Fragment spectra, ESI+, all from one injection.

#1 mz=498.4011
100.1120 : 140 | 182.1539 : 44 [C11H20NO+] | 209.1648 : 192 | 210.1489 : 153 [C12H20NO2+] | 226.1915 : 66 | 336.2278 : 74 | 435.3329 : 271 [C23H47O7+ (C2H9NO lost)] | 453.3434 : 999 [C23H49O8+ (C2H7N lost)]
Tentative composition C25H56NO8+. The call may need more than this one scan. Confidence 0.56. RT = 281 s.
Chance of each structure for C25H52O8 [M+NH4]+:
35% CCCCCCCCCCCOCCOCCOCCOCCOCCOCCOCCO
65% not listed

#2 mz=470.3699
100.1121 : 149 [C6H14N+] | 182.1540 : 40 [C11H20NO+] | 209.1649 : 187 [C12H21N2O+] | 210.1489 : 166 [C12H20NO2+] | 226.1916 : 66 [C12H24N3O+] | 336.2280 : 72 | 435.3332 : 265 [C24H43N4O3+ (H2O + NH3 lost)] | 453.3436 : 999 [C24H45N4O4+ (NH3 lost)]
Tentatively O=C1CCCCC(=O)NCCCCCCNC(=O)CCCCC(=O)NCCCCCCN1 (C24H44N4O4, [M+NH4]+). Class: Lactams. Confidence 0.68. RT = 281 s.
Chance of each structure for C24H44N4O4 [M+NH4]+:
68% O=C1CCCCC(=O)NCCCCCCNC(=O)CCCCC(=O)NCCCCCCN1
32% not listed

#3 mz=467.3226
96.0807 : 59 [C6H10N+] | 100.0755 : 46 [C5H10NO+] | 100.1122 : 218 [C6H14N+] | 111.0441 : 82 [C6H7O2+] | 114.0914 : 842 [C6H12NO+] | 128.0705 : 171 [C6H10NO2+] | 140.0706 : 65 [C7H10NO2+] | 182.1541 : 281 [C11H20NO+] | 209.1649 : 200 [C12H21N2O+] | 210.1490 : 935 [C12H20NO2+] | 223.1446 : 63 [C12H19N2O2+] | 227.1749 : 136 [C12H23N2O2+] | 228.1598 : 100 [C12H22NO3+] | 241.1554 : 100 [C12H21N2O3+] | 322.2485 : 50 [C18H32N3O2+] | 336.2294 : 142 | 337.2118 : 234 [C18H29N2O4+] | 340.2607 : 107 | 354.2392 : 118 [C18H32N3O4+] | 449.3146 : 122 | 467.3233 : 999 [precursor]
C24H43N4O5+; most likely C24H42N4O5 as [M+H]+. No structure assigned. Confidence 0.82. RT = 282 s

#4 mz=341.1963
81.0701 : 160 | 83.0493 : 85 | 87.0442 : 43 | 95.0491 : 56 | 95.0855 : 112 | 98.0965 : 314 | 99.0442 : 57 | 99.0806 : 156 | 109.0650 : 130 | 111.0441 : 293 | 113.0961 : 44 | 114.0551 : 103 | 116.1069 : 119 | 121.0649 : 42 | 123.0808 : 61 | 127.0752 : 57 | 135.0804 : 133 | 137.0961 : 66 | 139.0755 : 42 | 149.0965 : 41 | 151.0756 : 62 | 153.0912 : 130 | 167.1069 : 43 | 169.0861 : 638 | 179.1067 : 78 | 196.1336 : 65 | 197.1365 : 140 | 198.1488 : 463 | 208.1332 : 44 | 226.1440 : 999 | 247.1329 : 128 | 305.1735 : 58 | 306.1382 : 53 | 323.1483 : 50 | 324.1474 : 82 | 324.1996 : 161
Tentative composition C18H29O6+. RT = 282 s

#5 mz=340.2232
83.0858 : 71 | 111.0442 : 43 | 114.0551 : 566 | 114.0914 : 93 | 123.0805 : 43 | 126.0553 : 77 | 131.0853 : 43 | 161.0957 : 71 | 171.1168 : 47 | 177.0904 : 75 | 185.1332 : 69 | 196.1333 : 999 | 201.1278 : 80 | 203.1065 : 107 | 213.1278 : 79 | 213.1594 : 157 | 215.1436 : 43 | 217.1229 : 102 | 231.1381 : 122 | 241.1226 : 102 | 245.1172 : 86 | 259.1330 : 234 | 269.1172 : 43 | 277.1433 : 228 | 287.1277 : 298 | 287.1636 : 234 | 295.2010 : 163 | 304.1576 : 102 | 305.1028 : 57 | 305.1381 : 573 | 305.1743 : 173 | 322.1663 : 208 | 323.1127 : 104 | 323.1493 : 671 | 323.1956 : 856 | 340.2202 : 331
Tentative composition C17H30N3O4+. A better scan would help confirm this. RT = 283 s

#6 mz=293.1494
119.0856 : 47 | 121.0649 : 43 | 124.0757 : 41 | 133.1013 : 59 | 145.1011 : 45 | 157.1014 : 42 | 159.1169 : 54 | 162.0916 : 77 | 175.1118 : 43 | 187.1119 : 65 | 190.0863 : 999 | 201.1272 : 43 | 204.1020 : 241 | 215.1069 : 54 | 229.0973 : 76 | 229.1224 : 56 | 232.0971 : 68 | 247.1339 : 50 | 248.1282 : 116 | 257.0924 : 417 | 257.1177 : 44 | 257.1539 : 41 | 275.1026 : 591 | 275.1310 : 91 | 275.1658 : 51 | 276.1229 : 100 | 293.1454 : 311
Likely calcium adduct ion: CaC9H25N4O4+. Confidence 0.59. RT = 283 s

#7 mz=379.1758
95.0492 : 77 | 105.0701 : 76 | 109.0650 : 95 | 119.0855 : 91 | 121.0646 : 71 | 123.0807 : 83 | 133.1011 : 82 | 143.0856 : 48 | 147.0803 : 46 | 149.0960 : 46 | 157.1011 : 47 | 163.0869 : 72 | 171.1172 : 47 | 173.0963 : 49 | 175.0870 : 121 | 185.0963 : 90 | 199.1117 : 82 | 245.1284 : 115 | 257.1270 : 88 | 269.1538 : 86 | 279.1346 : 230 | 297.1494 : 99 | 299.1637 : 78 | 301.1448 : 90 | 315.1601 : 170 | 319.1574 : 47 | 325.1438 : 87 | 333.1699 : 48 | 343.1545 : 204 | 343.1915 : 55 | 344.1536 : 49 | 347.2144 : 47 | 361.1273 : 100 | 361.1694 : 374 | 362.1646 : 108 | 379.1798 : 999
Precursor loses 2 H2O to 343.1545, 3 H2O to 325.1438, CH2O2 + H2O to 315.1601, C6H12O6 to 199.1117. Fragments with one fitting formula: 171.1172 C13H15+, 157.1011 C12H13+, 149.0960 C10H13O+, 143.0856 C11H11+, 133.1011 C10H13+, 123.0807 C8H11O+, 121.0646 C8H9O+, 119.0855 C9H11+, 109.0650 C7H9O+, 105.0701 C8H9+, 95.0492 C6H7O+. RT = 284 s

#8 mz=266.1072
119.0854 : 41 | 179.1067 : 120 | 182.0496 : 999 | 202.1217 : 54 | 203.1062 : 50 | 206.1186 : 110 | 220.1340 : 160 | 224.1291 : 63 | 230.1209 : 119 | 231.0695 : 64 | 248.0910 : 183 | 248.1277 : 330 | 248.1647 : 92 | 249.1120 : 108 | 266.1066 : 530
C11H16N5OS+; most likely C11H15N5OS as [M+H]+. No structure assigned. RT = 285 s

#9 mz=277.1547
109.0651 : 22 [C7H9O+] | 119.0855 : 45 [C9H11+] | 124.0757 : 121 [C7H10NO+] | 131.0857 : 21 [C10H11+] | 133.1010 : 35 [C10H13+] | 136.0759 : 45 [C8H10NO+] | 138.0913 : 142 [C8H12NO+] | 143.0857 : 23 [C11H11+] | 145.1012 : 52 [C11H13+] | 147.0803 : 21 [C10H11O+] | 147.1172 : 24 [C11H15+] | 149.0964 : 21 [C10H13O+] | 157.1017 : 40 [C12H13+] | 159.1172 : 46 [C12H15+] | 161.0964 : 43 [C11H13O+] | 171.1170 : 67 [C13H15+] | 173.0960 : 40 [C12H13O+] | 173.1323 : 22 [C13H17+] | 175.1120 : 22 [C12H15O+] | 185.1321 : 22 [C14H17+ (CH4N2O3 lost)] | 189.1274 : 54 [C13H17O+ (C2H4N2O2 lost)] | 192.1252 : 43 [C11H16N2O+•] | 199.1119 : 44 [C14H15O+ (CH6N2O2 lost)] | 213.1274 : 56 | 214.1227 : 22 [C14H16NO+ (CH5NO2 lost)] | 217.1227 : 65 [C14H17O2+ (CH4N2O lost)] | 230.1052 : 47 [C13H14N2O2+•] | 231.1384 : 57 | 232.1333 : 43 [C14H18NO2+ (CH3NO lost)] | 241.1227 : 43 | 242.1182 : 53 [C15H16NO2+ (H2O + NH3 lost)] | 244.1205 : 120 [C14H16N2O2+•] | 259.1050 : 62 | 259.1430 : 418 | 260.1288 : 60 [C15H18NO3+ (NH3 lost)] | 277.1540 : 999 [precursor]
Composition C15H21N2O3+; not identified further. Confidence 0.99. RT = 285 s

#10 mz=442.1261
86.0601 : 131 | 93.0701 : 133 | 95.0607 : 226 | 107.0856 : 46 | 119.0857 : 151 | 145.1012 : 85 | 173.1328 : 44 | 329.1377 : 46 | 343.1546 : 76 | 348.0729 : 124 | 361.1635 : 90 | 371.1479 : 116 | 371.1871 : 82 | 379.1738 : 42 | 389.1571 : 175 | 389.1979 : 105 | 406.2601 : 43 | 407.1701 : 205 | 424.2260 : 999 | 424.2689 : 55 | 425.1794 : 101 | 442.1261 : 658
Fragments with one fitting formula: 145.1012 C11H13+, 119.0857 C9H11+, 95.0607 C5H7N2+, 93.0701 C7H9+, 86.0601 C4H8NO+. RT = 287 s

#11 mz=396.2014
158.0601 : 999 [C10H8NO+] | 159.0680 : 44 | 186.0552 : 49 [C11H8NO2+] | 205.0490 : 58 [C11H9O4+] | 220.0731 : 136 [C12H12O4+•] | 315.1585 : 81 [C19H23O4+ (CH7NO3 lost)] | 330.0758 : 102 | 333.1328 : 45 [C18H21O6+ (C2H9NO lost)] | 343.1544 : 97 [C20H23O5+ (2 H2O + NH3 lost)] | 346.1076 : 142 | 348.0868 : 100 | 360.1226 : 178 | 361.1272 : 72 | 361.1653 : 145 [C20H25O6+ (H2O + NH3 lost)] | 363.1113 : 61 | 378.1331 : 403 | 379.1331 : 104 | 379.1821 : 84
Tentative composition C20H30NO7+. A better scan would help confirm this. Confidence 0.86. RT = 287 s

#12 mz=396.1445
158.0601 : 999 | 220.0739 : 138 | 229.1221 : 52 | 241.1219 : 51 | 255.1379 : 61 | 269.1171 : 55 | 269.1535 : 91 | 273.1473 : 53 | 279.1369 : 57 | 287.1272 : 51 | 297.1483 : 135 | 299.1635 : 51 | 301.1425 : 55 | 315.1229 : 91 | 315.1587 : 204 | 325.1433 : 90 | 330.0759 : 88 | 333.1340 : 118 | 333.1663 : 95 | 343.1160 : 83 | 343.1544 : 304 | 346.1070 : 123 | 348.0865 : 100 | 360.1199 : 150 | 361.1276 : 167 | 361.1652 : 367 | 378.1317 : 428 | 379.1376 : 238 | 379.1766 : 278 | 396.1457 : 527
C22H22NO6+; most likely C22H21NO6 as [M+H]+. No structure assigned. RT = 290 s

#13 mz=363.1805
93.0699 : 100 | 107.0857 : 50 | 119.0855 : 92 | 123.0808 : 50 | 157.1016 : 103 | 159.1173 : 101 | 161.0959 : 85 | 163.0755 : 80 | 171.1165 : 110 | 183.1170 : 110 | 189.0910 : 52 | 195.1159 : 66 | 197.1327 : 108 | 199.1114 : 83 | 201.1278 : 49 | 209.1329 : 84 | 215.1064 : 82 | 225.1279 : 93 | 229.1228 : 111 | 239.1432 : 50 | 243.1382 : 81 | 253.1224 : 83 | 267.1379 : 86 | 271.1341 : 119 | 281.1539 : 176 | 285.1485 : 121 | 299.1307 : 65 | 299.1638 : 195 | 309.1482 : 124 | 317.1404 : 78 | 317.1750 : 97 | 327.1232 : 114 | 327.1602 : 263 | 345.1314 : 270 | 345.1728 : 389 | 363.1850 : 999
Precursor loses 2 H2O to 327.1602, 3 H2O to 309.1482, CH2O2 + H2O to 299.1638, C6H12O6 to 183.1170. Fragments with one fitting formula: 171.1165 C13H15+, 159.1173 C12H15+, 157.1016 C12H13+, 123.0808 C8H11O+, 119.0855 C9H11+, 107.0857 C8H11+, 93.0699 C7H9+. RT = 292 s

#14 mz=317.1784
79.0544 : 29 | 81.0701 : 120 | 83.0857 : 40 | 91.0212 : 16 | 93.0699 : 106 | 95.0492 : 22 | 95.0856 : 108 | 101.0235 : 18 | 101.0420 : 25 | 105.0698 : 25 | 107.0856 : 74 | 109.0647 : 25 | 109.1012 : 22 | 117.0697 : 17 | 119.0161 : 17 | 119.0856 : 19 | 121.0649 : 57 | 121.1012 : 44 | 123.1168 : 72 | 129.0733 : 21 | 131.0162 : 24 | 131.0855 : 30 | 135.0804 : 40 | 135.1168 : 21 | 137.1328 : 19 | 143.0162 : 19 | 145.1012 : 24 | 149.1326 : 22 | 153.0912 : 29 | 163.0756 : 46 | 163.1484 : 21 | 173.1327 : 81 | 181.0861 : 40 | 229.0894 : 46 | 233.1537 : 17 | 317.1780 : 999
Candidate ion formulas, none certain: C16H29O4S+ (score 0.51, explains 100%). Top candidate: [M+H]+ of C16H28O4S. If C16H29O4S+: main product ions: 233.1537 C15H21O2+, 229.0894 C11H17O3S+, 181.0861 C10H13O3+, 173.1327 C13H17+, 163.1484 C12H19+, 163.0756 C10H11O2+, 153.0912 C9H13O2+, 149.1326 C11H17+, 145.1012 C11H13+, 143.0162 C6H7O2S+, 137.1328 C10H17+, 135.1168 C10H15+, 135.0804 C9H11O+, 131.0855 C10H11+, 131.0162 C5H7O2S+, 129.0733 C7H13S+, 123.1168 C9H15+, 121.1012 C9H13+, 121.0649 C8H9O+, 119.0856 C9H11+, 119.0161 C4H7O2S+, 117.0697 C9H9+, 109.1012 C8H13+, 109.0647 C7H9O+, 107.0856 C8H11+, 105.0698 C8H9+, 101.0420 C5H9S+, 101.0235 C4H5O3+, 95.0856 C7H11+, 95.0492 C6H7O+, 93.0699 C7H9+, 91.0212 C3H7OS+, 83.0857 C6H11+, 81.0701 C6H9+, 79.0544 C6H7+. RT = 293 s

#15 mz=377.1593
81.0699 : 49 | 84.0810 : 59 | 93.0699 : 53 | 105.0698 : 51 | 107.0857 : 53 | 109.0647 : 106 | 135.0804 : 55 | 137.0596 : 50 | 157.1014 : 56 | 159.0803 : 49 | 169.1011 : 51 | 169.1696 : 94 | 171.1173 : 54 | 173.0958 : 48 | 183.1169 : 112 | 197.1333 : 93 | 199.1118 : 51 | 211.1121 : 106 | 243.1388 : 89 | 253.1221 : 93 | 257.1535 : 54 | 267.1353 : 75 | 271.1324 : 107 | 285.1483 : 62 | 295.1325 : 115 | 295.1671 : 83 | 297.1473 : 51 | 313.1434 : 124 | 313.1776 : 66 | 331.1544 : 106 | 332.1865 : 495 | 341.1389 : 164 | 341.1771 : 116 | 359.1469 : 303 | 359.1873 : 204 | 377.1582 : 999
Precursor loses 2 H2O to 341.1389, CH2O2 to 331.1544, CH2O2 + H2O to 313.1434. Fragments with one fitting formula: 171.1173 C13H15+, 169.1696 C10H21N2+, 169.1011 C13H13+, 157.1014 C12H13+, 135.0804 C9H11O+, 109.0647 C7H9O+, 107.0857 C8H11+, 105.0698 C8H9+, 93.0699 C7H9+, 84.0810 C5H10N+, 81.0699 C6H9+. RT = 298 s

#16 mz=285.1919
95.0855 : 82 [C7H11+] | 102.0551 : 999 [C4H8NO2+] | 102.0659 : 420 [C3H8N3O+] | 107.0854 : 76 [C8H11+] | 109.0650 : 44 [C7H9O+] | 126.0661 : 419 [C5H8N3O+] | 128.0819 : 67 [C5H10N3O+] | 133.1013 : 40 [C10H13+] | 144.0765 : 365 [C5H10N3O2+] | 145.1011 : 44 [C11H13+] | 162.0875 : 41 [C5H12N3O3+] | 179.0816 : 96 | 183.1168 : 79 | 224.1649 : 233 | 225.1269 : 41 | 249.1483 : 43 | 267.1110 : 140 | 267.1386 : 54 | 267.1803 : 98 | 268.1542 : 76 | 285.1924 : 976 [precursor]
Tentative composition C13H25N4O3+. Confidence 0.67. RT = 298 s

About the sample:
Source given for the study: environmental samples
Mass spectrometer: Q Exactive
Method: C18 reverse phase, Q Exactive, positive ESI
Extract: solid phase extraction (PPL), methanol
Material: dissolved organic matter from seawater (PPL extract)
Study: Lab ETNP 2017 and 2018
Accession: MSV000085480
